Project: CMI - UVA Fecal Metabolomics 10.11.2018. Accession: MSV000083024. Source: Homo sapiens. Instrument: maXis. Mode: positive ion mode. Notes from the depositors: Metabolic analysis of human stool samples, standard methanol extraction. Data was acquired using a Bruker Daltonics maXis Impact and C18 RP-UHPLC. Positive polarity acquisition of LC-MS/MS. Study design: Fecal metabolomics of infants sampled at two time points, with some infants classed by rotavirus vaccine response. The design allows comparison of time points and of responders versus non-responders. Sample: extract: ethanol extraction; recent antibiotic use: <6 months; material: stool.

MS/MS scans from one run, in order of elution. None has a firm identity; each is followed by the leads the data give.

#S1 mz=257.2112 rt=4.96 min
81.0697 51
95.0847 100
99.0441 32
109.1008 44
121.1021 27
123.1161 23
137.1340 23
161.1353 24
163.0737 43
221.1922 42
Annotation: Composition C15H29O3+; not identified further. Much of the strong signal is not assigned to this ion.

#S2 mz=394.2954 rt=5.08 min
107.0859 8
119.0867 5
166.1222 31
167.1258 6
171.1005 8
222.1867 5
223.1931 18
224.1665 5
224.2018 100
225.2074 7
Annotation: Best ion formula, uncertain: C23H40NO4+.

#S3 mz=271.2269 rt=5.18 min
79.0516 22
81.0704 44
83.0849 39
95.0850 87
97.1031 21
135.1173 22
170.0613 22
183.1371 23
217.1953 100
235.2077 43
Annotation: Composition C16H31O3+; not identified further.

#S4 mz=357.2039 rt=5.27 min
83.0852 9 C6H11+
105.0331 22 C7H5O+
111.0817 8
149.0611 8
163.0744 49 C10H11O2+
171.0205 9
257.1533 100 C17H21O2+
275.1563 13
355.2871 10
357.1988 19 C20H30NaO4+ (precursor)
Annotation: Best ion formula, uncertain: C20H30NaO4+. Confidence 0.83.

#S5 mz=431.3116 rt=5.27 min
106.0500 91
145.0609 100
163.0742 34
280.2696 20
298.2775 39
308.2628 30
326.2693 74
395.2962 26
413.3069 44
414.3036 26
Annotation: Best ion formula, uncertain: C22H43N2O6+.

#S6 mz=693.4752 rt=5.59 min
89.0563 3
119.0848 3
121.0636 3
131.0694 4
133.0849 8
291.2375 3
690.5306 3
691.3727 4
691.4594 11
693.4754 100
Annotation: Small ions: 119.0848 C9H11+. No formula scored well. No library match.

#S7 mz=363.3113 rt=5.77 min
81.0698 10 C6H9+
85.1022 23
89.0590 100
99.1166 23 C7H15+
113.1320 15 C8H17+
133.0850 42
134.0922 10
177.1097 18
195.1229 83 C8H19O5+
363.3076 11 C20H43O5+ (precursor)
Annotation: Tentatively 3,6,9,12-Tetraoxatetracosan-1-ol, CCCCCCCCCCCCOCCOCCOCCOCCO or a related isomer (C20H42O5, [M+H]+). Confidence 0.54.
Chance of each structure for C20H42O5 [M+H]+: 3,6,9,12-Tetraoxatetracosan-1-ol, CCCCCCCCCCCCOCCOCCOCCOCCO, p=39%; other, p=61%

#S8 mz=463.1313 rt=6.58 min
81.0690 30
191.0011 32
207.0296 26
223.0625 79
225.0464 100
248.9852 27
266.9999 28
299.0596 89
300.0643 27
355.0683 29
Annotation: No formula scored well. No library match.

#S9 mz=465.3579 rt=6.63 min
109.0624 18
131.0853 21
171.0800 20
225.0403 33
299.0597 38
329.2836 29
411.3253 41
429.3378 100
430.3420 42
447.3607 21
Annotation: Best ion formula, uncertain: C28H49O5+.

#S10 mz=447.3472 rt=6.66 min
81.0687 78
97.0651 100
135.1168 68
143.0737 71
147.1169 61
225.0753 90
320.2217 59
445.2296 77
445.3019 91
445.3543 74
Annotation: Composition C28H47O4+; not identified further. Much of the strong signal is not assigned to this ion.

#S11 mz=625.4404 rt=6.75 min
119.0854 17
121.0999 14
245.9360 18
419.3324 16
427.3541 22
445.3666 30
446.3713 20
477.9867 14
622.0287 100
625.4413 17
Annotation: Small ions: 119.0854 C9H11+. No formula scored well. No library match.

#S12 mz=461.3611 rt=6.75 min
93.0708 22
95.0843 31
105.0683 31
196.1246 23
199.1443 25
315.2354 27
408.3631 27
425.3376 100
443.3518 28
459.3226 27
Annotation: Composition C29H49O4+; not identified further. This scan alone may not settle the call.

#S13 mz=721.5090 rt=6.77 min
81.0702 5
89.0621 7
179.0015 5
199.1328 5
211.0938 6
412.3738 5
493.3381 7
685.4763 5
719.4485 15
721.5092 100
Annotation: Small ions: 81.0702 C6H9+. No formula scored well. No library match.

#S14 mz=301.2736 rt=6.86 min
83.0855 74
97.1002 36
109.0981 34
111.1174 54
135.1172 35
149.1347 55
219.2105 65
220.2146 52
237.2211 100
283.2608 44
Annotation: Composition C18H37O3+; not identified further.

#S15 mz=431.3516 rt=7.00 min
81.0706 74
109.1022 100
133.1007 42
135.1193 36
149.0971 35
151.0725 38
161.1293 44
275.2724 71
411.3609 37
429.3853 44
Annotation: Best ion formula, uncertain: C28H47O3+. Much of the strong signal is not assigned to this ion.
